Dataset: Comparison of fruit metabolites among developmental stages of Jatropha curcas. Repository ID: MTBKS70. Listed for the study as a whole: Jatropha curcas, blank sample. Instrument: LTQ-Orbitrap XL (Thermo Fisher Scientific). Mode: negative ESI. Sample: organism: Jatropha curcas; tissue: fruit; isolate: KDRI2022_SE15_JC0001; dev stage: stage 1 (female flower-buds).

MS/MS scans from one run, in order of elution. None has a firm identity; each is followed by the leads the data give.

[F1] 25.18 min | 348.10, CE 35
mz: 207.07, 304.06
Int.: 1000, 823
Tentatively Ampicillin, CC1(C)SC2C(NC(=O)C(N)c3ccccc3)C(=O)N2C1C(=O)O or a related isomer (C16H19N3O4S, [M-H]-). A better scan would help confirm this. (p = 0.56).
Ranked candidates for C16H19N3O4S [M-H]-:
Ampicillin, CC1(C)SC2C(NC(=O)C(N)c3ccccc3)C(=O)N2C1C(=O)O: 0.56
CC1(C)SC2CN(NC(=O)Cc3ccccc3)C(=O)N2C1C(=O)O: 0.06
Penicillin T, CC1(C)SC2C(NC(=O)Cc3ccc(N)cc3)C(=O)N2C1C(=O)O: 0.06
cephradine, CC1=C(C(=O)O)N2C(=O)C(NC(=O)C(N)C3=CCC=CC3)C2SC1: 0.04
something else: 0.28

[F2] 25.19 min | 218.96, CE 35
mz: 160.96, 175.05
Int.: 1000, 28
Likely formula C8H6Cl2O3 ([M-H]-, ion C8H5Cl2O3-). (p = 0.89).
Ranked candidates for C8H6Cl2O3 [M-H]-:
2,4-Dichlorophenoxyacetic acid, O=C(O)COc1ccc(Cl)cc1Cl: 0.32
3,4-dichlorophenoxyacetic acid, O=C(O)COc1ccc(Cl)c(Cl)c1: 0.18
something else: 0.50

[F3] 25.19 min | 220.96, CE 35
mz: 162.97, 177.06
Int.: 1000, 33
Best ion formula, uncertain: C8H5Cl2O3-. What was isolated is the M+2 isotope of that ion.

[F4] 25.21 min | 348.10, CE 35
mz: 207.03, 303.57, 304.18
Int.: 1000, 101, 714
Tentatively Ampicillin, CC1(C)SC2C(NC(=O)C(N)c3ccccc3)C(=O)N2C1C(=O)O or a related isomer (C16H19N3O4S, [M-H]-). A better scan would help confirm this. (p = 0.68).
Ranked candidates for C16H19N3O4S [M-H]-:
Ampicillin, CC1(C)SC2C(NC(=O)C(N)c3ccccc3)C(=O)N2C1C(=O)O: 0.68
Penicillin T, CC1(C)SC2C(NC(=O)Cc3ccc(N)cc3)C(=O)N2C1C(=O)O: 0.03
something else: 0.29

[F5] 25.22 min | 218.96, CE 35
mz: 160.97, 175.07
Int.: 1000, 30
The ion is C8H5Cl2O3-. A better scan would help confirm this.

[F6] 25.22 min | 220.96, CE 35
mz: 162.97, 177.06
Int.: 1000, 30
Likely formula C8H6Cl2O3 ([M-H]-, ion C8H5Cl2O3-). What was isolated is the M+2 isotope of that ion. (p = 0.83)

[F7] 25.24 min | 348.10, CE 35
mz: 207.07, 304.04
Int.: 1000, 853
Tentatively Ampicillin, CC1(C)SC2C(NC(=O)C(N)c3ccccc3)C(=O)N2C1C(=O)O or a related isomer (C16H19N3O4S, [M-H]-). A better scan would help confirm this. (p = 0.68).
Ranked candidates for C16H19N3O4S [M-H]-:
Ampicillin, CC1(C)SC2C(NC(=O)C(N)c3ccccc3)C(=O)N2C1C(=O)O: 0.68
Penicillin T, CC1(C)SC2C(NC(=O)Cc3ccc(N)cc3)C(=O)N2C1C(=O)O: 0.03
something else: 0.29

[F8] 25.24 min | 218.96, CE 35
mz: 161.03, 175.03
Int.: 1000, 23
The ion is C8H5Cl2O3-. A better scan would help confirm this.

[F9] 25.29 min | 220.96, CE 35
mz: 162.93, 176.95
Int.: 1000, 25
The ion is C8H5Cl2O3-. What was isolated is the M+2 isotope of that ion.

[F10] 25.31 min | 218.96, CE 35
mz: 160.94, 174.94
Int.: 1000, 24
The ion is C8H5Cl2O3-. A better scan would help confirm this.

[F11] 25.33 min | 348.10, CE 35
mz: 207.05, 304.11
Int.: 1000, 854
Tentatively Ampicillin, CC1(C)SC2C(NC(=O)C(N)c3ccccc3)C(=O)N2C1C(=O)O or a related isomer (C16H19N3O4S, [M-H]-). A better scan would help confirm this. (p = 0.56).
Ranked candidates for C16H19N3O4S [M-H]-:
Ampicillin, CC1(C)SC2C(NC(=O)C(N)c3ccccc3)C(=O)N2C1C(=O)O: 0.56
CC1(C)SC2CN(NC(=O)Cc3ccccc3)C(=O)N2C1C(=O)O: 0.03
CC1(C(=O)O)CSC2C(NC(=O)C(N)c3ccccc3)C(=O)N2C1: 0.03
something else: 0.38

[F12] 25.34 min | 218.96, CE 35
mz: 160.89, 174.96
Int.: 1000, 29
Best ion formula, uncertain: C8H5Cl2O3-. A better scan would help confirm this.

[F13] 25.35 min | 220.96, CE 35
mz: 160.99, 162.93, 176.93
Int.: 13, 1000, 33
The ion is C8H5Cl2O3-. What was isolated is the M+2 isotope of that ion.

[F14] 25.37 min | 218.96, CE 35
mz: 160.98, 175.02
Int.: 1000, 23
Best ion formula, uncertain: C8H5Cl2O3-.

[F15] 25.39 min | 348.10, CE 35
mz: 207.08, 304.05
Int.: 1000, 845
Tentatively Ampicillin, CC1(C)SC2C(NC(=O)C(N)c3ccccc3)C(=O)N2C1C(=O)O or a related isomer (C16H19N3O4S, [M-H]-). A better scan would help confirm this. (p = 0.68).
Ranked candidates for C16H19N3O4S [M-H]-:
Ampicillin, CC1(C)SC2C(NC(=O)C(N)c3ccccc3)C(=O)N2C1C(=O)O: 0.68
Penicillin T, CC1(C)SC2C(NC(=O)Cc3ccc(N)cc3)C(=O)N2C1C(=O)O: 0.03
something else: 0.29

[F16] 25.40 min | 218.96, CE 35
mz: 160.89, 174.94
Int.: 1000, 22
Best ion formula, uncertain: C8H5Cl2O3-. A better scan would help confirm this.
